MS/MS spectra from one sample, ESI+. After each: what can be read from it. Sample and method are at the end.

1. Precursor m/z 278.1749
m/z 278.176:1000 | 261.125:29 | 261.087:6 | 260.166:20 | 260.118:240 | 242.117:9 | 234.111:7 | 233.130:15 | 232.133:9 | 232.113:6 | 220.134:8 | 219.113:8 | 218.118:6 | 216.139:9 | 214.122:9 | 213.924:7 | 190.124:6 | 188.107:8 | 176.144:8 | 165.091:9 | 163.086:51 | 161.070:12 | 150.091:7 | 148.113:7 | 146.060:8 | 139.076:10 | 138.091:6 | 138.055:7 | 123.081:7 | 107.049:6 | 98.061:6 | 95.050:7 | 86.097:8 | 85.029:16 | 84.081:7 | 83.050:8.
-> Ion formula probably C16H24NO3+. Observed at 2.0 min.

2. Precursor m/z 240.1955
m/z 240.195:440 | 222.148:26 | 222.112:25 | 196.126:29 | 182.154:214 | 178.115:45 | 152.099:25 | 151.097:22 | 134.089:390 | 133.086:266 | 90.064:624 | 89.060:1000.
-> Low-mass fragments fit 89.060 C4H9O2+. Possible markers: 89.060 (polyethylene glycol unit). Observed at 2.4 min.

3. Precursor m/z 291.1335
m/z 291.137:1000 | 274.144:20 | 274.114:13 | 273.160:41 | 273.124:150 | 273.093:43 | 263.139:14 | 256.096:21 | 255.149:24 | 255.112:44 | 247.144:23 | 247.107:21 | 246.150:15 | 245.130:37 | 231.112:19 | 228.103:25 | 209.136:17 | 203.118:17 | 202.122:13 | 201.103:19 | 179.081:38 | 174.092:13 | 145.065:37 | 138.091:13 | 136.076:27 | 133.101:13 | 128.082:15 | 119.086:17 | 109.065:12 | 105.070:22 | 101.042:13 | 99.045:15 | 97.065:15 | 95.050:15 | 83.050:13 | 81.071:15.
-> Ranked ion formulas (unconfirmed): C15H19N2O4+ (46% of fragment height). Top candidate: [M+H]+ of C15H18N2O4. If C15H19N2O4+: peaks explained: 273.124 C15H17N2O3+, 263.139 C14H19N2O3+, 247.144 C14H19N2O2+, 247.107 C13H15N2O3+, 245.130 C14H17N2O2+, 231.112 C13H15N2O2+, 228.103 C14H14NO2+, 203.118 C12H15N2O+, 202.122 C13H16NO+, 201.103 C12H13N2O+, 179.081 C9H11N2O2+, 174.092 C11H12NO+, 145.065 C10H9O+, 138.091 C8H12NO+, 136.076 C8H10NO+, 119.086 C9H11+, 109.065 C7H9O+, 105.070 C8H9+, 99.045 C5H7O2+, 97.065 C6H9O+, 95.050 C6H7O+, 83.050 C5H7O+, 81.071 C6H9+. Precursor loses H2O to 273.124, 2 H2O to 255.112, CO2 to 247.144, CH2O2 to 245.130. Observed at 1.9 min.

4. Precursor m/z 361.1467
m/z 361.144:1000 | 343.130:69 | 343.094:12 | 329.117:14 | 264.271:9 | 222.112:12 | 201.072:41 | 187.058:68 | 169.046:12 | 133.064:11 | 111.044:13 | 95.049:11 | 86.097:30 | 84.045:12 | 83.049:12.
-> Low-mass fragments fit 111.044 C6H7O2+, 95.049 C6H7O+, 86.097 C5H12N+, 84.045 C4H6NO+, 83.049 C5H7O+. Possible markers: 86.097 (leucine or isoleucine immonium), 84.045 (glutamate or glutamine fragment). Observed at 2.0 min.

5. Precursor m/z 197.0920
m/z 197.092:822 [precursor] | 179.118:41 | 179.106:27 | 179.082:92 [C9H11N2O2+] | 179.065:30 | 169.133:38 | 169.096:32 | 166.061:182 | 165.102:35 | 165.066:1000 [C8H9N2O2+] | 161.107:28 | 155.082:30 | 153.088:29 | 152.144:28 | 152.070:30 | 151.086:43 | 150.042:20 | 138.091:46 [C8H12NO+] | 138.066:84 | 137.071:20 | 124.076:21 | 123.081:20 | 109.065:22 | 107.086:23 | 98.061:24.
-> Ion formula C9H13N2O3+; adduct and structure open. A better scan would help confirm this. Observed at 1.4 min.

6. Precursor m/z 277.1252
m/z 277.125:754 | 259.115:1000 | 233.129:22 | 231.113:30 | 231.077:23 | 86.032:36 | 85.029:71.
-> Ranked ion formulas (unconfirmed): C16H21O2S+ (57% of fragment height). Top candidate: [M+H]+ of C16H20O2S. If C16H21O2S+: peaks explained: 259.115 C16H19OS+, 85.029 C4H5O2+. Precursor loses H2O to 259.115. Observed at 2.3 min.

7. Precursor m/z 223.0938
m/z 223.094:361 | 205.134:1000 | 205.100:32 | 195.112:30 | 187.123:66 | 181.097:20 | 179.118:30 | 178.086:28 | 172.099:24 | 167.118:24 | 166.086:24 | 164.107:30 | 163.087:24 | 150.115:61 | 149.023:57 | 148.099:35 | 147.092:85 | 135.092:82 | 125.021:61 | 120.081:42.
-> Ion formula probably C10H16NaO4+. A better scan would help confirm this. Observed at 2.5 min.

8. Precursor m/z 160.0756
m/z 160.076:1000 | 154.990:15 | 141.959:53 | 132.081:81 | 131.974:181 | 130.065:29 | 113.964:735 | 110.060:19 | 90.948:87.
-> Ion formula probably C10H10NO+. The call may need more than this one scan. Observed at 1.5 min.

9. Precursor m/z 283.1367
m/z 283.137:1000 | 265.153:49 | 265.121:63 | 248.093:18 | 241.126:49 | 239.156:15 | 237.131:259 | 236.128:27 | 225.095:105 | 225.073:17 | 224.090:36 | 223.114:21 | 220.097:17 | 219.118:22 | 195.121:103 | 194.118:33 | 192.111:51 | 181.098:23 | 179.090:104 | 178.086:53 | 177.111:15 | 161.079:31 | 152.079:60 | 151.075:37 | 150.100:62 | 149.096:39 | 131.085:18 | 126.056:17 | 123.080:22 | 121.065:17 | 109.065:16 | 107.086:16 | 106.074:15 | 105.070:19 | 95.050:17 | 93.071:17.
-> Precursor loses C2H2O to 241.126, CH2O2 to 237.131. Low-mass fragments fit 149.096 C10H13O+, 131.085 C10H11+, 126.056 C6H8NO2+, 121.065 C8H9O+, 109.065 C7H9O+, 107.086 C8H11+, 105.070 C8H9+, 95.050 C6H7O+, 93.071 C7H9+. Observed at 1.9 min.

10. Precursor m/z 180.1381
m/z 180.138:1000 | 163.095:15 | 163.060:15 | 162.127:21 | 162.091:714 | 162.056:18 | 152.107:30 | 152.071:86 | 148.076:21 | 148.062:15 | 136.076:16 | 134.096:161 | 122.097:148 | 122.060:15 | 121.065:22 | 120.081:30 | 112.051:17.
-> Ion formula C11H18NO+; adduct and structure open. Observed at 1.2 min.

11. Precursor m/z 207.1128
m/z 207.113:1000 [precursor] | 190.122:20 | 190.086:23 | 190.050:53 | 189.102:259 [C11H13N2O+] | 189.066:61 | 179.118:109 [C10H15N2O+] | 179.082:44 [C9H11N2O2+] | 176.120:26 | 175.086:19 | 165.102:24 [C9H13N2O+] | 163.087:594 [C9H11N2O+] | 162.091:34 [C10H12NO+] | 162.054:30 | 161.107:82 [C10H13N2+] | 161.071:21 | 151.086:30 [C8H11N2O+] | 149.096:210 [C10H13O+] | 148.075:24 | 147.117:16 | 147.080:28 [C10H11O+] | 147.055:20 | 146.084:16 | 146.060:19 | 138.055:18 | 137.071:21 | 133.076:25 [C8H9N2+] | 123.080:23 | 119.086:27 [C9H11+] | 110.060:24 [C6H8NO+] | 108.081:17 | 105.070:24 [C8H9+] | 94.065:18 | 91.055:19 | 87.044:17 | 80.050:22.
-> Ion formula C11H15N2O2+; adduct and structure open. A better scan would help confirm this. Observed at 2.4 min.

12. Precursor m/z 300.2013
m/z 283.125:27 | 282.196:25 | 282.170:53 | 282.128:193 | 264.159:49 | 257.165:43 | 255.134:25 | 255.077:32 | 254.176:21 | 246.149:31 | 240.196:28 | 237.134:100 [C10H21O6+] | 236.128:22 | 219.123:333 [C10H19O5+] | 182.155:28 | 179.118:414 | 178.087:25 | 162.091:75 | 134.097:27 | 133.086:22 | 131.070:238 [C6H11O3+] | 126.055:31 | 124.076:21 | 124.040:21 | 89.060:30 | 87.045:1000 [C4H7O2+] | 86.097:20.
-> [M+NH4]+ of C12H26O7; best candidate, uncertain: Hexaethylene glycol, OCCOCCOCCOCCOCCOCCO. Observed at 2.0 min.
Candidates for C12H26O7 [M+NH4]+, with the chance of each: 56% Hexaethylene glycol, OCCOCCOCCOCCOCCOCCO; 44% something else

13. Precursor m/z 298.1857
m/z 281.148:307 | 281.113:366 | 280.191:948 | 280.156:426 | 280.119:338 | 263.103:155 | 262.145:187 | 253.154:136 | 253.119:146 | 252.196:150 | 252.123:132 | 239.103:350 | 235.118:1000 [C10H19O6+] | 234.186:212 | 206.118:135 | 200.128:364 [C10H18NO3+] | 186.113:132 [C9H16NO3+] | 182.118:152 [C10H16NO2+] | 180.102:166 [C10H14NO2+] | 166.123:147 [C10H16NO+] | 152.070:137 | 150.091:174 [C9H12NO+] | 136.076:144 | 135.081:130 [C9H11O+] | 133.086:175 | 131.071:216 [C6H11O3+] | 126.055:151 | 124.076:172 | 109.065:158 [C7H9O+] | 103.039:469 [C4H7O3+] | 100.076:176 | 98.061:193 | 95.050:161 [C6H7O+] | 89.060:185 [C4H9O2+] | 87.045:316 [C4H7O2+] | 84.081:257.
-> Ion formula C12H28NO7+; adduct and structure open. A better scan would help confirm this. Observed at 2.3 min.

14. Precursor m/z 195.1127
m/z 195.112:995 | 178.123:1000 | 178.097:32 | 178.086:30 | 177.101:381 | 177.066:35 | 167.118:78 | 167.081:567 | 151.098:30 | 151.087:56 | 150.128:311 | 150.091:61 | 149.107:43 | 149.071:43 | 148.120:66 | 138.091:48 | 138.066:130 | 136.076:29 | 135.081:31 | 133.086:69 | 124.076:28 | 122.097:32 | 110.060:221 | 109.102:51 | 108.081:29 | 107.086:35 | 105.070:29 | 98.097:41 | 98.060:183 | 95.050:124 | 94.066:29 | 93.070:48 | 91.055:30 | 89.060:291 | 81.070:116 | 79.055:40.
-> Ion formula probably C10H15N2O2+. Observed at 1.9 min.

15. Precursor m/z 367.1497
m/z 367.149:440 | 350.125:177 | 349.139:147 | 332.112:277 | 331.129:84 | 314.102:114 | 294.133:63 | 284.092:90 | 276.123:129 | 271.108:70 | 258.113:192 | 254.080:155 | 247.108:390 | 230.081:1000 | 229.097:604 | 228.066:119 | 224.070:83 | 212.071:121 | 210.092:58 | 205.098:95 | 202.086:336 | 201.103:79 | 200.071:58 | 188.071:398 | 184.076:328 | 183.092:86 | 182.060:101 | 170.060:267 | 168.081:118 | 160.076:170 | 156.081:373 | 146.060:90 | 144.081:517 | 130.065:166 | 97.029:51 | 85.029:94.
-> Ranked ion formulas (unconfirmed): C17H23N2O7+ (85% of fragment height). Top candidate: [M+H]+ of C17H22N2O7. If C17H23N2O7+: peaks explained: 350.125 C17H20NO7+, 349.139 C17H21N2O6+, 331.129 C17H19N2O5+, 314.102 C17H16NO5+, 284.092 C16H14NO4+, 276.123 C15H18NO4+, 271.108 C15H15N2O3+, 258.113 C15H16NO3+, 247.108 C13H15N2O3+, 230.081 C13H12NO3+, 229.097 C13H13N2O2+, 210.092 C14H12NO+, 205.098 C11H13N2O2+, 202.086 C12H12NO2+, 201.103 C12H13N2O+, 200.071 C12H10NO2+, 188.071 C11H10NO2+, 184.076 C12H10NO+, 183.092 C12H11N2+, 182.060 C12H8NO+, 170.060 C11H8NO+, 168.081 C12H10N+, 160.076 C10H10NO+, 156.081 C11H10N+, 146.060 C9H8NO+, 144.081 C10H10N+, 130.065 C9H8N+, 97.029 C5H5O2+, 85.029 C4H5O2+. Precursor loses NH3 to 350.125, H2O to 349.139. Observed at 1.4 min.

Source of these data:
Source given for the study: environmental samples
Acquired on: Q Exactive
Time: 20 h
Treatment: xenobiotic mix spike
Setting: coastal seawater pier
Material: seawater extracted on PPL resin
Storage ph: 7
Dose: 1 ng
Study: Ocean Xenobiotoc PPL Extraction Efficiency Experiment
